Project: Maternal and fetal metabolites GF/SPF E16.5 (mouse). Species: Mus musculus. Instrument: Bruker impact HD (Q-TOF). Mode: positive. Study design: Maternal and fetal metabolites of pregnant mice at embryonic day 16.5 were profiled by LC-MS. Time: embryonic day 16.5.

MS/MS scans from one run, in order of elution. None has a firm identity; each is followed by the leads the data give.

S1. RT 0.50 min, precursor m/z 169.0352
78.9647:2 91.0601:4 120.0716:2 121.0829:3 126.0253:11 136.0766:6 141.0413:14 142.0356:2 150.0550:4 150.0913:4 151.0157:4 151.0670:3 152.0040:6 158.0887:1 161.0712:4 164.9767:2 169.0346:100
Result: Composition C5H5N4O3+; not identified further.

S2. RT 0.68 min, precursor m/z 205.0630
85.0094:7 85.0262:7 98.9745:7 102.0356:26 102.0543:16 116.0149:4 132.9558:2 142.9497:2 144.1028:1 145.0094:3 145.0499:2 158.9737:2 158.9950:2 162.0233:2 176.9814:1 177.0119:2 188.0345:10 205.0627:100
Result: C7H13N2O3S+; most likely C7H12N2O3S as [M+H]+. No structure assigned. Class: Carboxylic acids and derivatives. This scan alone may not settle the call.
Structure candidates for C7H12N2O3S [M+H]+, most likely first: 2-[(2-methyl-1,3-thiazolidine-4-carbonyl)amino]acetic acid, CC1NC(C(=O)NCC(=O)O)CS1 27%; something else 73%
Assigned peaks: m/z 205.0627 precursor; m/z 116.0149 C4H6NOS+; m/z 102.0543 C4H8NO2+; m/z 102.0356 C4H8NS+; m/z 85.0094 C4H5S+

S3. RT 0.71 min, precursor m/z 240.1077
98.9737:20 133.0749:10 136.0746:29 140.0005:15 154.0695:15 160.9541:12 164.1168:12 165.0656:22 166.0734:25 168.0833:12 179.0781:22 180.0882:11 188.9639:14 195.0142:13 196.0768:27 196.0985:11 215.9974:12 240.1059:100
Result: [M+H]+ of C9H13N5O3; best candidate, uncertain: Dihydrobiopterin, CC(O)C(O)C1=Nc2c([nH]c(N)nc2=O)NC1.

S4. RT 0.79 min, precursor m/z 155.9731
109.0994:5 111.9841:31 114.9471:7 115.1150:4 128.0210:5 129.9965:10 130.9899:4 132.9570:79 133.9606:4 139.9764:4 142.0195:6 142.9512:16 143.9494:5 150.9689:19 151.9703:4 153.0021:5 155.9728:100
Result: Likely inorganic or metal-containing ion.

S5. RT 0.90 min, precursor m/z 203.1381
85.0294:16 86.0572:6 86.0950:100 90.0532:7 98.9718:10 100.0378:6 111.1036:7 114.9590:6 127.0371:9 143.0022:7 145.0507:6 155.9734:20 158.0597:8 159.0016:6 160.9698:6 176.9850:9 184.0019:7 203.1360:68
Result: C9H19N2O3+; most likely C9H18N2O3 as [M+H]+. No structure assigned. Class: Carboxylic acids and derivatives.
Assigned peaks: m/z 203.1360 precursor; m/z 100.0378 C4H6NO2+; m/z 90.0532 C3H8NO2+; m/z 86.0950 C5H12N+

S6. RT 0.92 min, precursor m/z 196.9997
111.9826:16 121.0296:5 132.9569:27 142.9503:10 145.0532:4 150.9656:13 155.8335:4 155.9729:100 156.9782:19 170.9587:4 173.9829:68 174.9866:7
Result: Likely inorganic or metal-containing ion.

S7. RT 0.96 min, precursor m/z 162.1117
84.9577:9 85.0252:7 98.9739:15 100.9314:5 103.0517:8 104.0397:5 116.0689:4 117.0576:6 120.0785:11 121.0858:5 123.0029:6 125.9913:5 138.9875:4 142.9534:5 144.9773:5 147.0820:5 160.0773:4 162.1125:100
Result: Tentative composition C7H16NO3+. This spectrum alone may not be enough to confirm it.

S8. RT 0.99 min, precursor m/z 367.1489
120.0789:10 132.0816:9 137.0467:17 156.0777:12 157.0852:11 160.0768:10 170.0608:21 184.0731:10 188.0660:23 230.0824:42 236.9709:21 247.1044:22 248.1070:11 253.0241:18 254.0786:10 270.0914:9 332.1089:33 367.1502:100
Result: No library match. No formula scored well. Precursor loses H2O + NH3 to 332.1089.

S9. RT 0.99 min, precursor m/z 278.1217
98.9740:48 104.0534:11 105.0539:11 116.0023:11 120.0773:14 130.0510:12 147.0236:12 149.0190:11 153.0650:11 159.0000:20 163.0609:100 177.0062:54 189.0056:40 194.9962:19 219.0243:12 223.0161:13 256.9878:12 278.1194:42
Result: Tentative composition C12H16N5O3+. This scan alone may not settle the call. Some main peaks are unassigned, so the spectrum may be mixed.

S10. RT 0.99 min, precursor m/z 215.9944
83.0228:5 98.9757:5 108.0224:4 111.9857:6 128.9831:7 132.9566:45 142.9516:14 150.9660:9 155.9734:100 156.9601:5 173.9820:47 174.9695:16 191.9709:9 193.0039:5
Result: Likely inorganic or metal-containing ion.

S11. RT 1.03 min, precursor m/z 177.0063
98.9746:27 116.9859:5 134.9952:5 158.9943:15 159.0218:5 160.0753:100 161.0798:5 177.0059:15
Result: Likely inorganic or metal-containing ion. This scan alone may not settle the call.

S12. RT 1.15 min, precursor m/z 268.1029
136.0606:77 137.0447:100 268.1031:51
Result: [M+H]+ of C10H13N5O4, probably Adenosine, Nc1ncnc2c1ncn2C1OC(CO)C(O)C1O.
Structure candidates for C10H13N5O4 [M+H]+, most likely first: Adenosine, Nc1ncnc2c1ncn2C1OC(CO)C(O)C1O 81%; something else 19%
Assigned peaks: m/z 268.1031 precursor; m/z 137.0447 C5H5N4O+; m/z 136.0606 C5H6N5+ protonated adenine

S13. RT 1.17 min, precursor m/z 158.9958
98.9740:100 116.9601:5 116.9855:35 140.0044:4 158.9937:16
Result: Likely inorganic or metal-containing ion.

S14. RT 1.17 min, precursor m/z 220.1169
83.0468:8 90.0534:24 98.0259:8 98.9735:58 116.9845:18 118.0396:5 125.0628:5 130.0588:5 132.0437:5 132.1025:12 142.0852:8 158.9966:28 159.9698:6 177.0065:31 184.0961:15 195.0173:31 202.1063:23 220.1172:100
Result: Composition C9H18NO5+; not identified further.

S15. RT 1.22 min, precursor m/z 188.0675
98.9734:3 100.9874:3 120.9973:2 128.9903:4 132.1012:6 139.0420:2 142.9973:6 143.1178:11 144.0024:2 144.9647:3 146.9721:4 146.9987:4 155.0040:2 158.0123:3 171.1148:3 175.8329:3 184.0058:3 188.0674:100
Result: Composition C9H11NNaO2+; not identified further. Another ion of the same compound would help confirm this.

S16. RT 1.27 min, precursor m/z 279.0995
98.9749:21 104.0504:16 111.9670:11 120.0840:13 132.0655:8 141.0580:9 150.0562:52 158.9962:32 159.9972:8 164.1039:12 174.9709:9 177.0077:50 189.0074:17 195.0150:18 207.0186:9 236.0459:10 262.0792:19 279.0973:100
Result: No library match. Tentative formulas, best first: C10H19N2O5S+ 0.09. Precursor loses C5H7NO3 to 150.0562.

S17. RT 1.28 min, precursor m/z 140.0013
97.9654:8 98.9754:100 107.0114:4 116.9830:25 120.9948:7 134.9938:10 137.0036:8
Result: Likely inorganic or metal-containing ion.

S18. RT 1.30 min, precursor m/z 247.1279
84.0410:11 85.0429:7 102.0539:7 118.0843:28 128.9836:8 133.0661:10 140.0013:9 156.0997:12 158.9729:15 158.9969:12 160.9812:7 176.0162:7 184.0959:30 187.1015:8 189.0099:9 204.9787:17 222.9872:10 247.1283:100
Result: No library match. No formula scored well. Precursor loses C5H7NO3 to 118.0843. Low-mass fragments fit 118.0843 C5H12NO2+, 102.0539 C4H8NO2+.

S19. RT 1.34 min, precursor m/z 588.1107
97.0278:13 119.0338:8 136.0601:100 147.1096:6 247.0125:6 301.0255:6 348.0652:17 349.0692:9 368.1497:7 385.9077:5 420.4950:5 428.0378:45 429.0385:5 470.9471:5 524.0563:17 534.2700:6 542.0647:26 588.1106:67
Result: Tentatively CCOC1OC(COP(=O)(O)OP(=O)(O)OCC2OC(n3cnc4c(N)ncnc43)C(O)C2O)C(O)C1O or a related isomer (C17H27N5O14P2, [M+H]+).
Structure candidates for C17H27N5O14P2 [M+H]+, most likely first: CCOC1OC(COP(=O)(O)OP(=O)(O)OCC2OC(n3cnc4c(N)ncnc43)C(O)C2O)C(O)C1O 70%; something else 30%
Assigned peaks: m/z 588.1106 precursor; m/z 542.0647 C15H22N5O13P2+; m/z 524.0563 C15H20N5O12P2+; m/z 97.0278 C5H5O2+

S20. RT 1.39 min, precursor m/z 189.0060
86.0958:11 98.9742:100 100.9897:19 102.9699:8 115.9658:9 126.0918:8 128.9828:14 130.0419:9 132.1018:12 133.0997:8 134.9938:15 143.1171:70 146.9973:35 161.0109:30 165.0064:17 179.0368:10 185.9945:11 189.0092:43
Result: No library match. No formula scored well. Precursor loses CO to 161.0109.

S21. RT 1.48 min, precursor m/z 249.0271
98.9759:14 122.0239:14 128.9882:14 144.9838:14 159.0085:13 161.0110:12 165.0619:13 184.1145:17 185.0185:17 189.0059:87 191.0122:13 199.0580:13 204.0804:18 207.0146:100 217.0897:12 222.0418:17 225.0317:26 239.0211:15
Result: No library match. No formula scored well. Precursor loses C2H2O to 207.0146, C2H4O2 to 189.0059.

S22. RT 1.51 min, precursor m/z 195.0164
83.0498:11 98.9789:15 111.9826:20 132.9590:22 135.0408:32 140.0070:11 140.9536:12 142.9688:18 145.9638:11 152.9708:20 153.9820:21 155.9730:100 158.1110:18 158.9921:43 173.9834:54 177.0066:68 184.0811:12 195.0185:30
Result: Likely inorganic or metal-containing ion. This scan alone may not settle the call.

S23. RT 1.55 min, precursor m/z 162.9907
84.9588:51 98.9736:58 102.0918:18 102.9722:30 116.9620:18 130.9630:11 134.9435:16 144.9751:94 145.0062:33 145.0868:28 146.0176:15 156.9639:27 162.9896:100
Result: Likely inorganic or metal-containing ion. This scan alone may not settle the call.

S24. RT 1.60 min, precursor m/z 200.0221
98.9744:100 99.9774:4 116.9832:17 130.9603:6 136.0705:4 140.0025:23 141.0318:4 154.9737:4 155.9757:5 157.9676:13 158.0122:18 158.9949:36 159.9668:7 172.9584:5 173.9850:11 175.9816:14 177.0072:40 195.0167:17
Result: Likely calcium adduct ion: CaC6H10NO4+.

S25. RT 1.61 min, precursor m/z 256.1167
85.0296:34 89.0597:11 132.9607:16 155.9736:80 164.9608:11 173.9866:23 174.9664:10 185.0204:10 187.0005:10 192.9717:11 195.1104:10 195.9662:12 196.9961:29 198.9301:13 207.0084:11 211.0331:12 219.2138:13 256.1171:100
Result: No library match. No formula scored well. Low-mass fragments fit 89.0597 C4H9O2+.
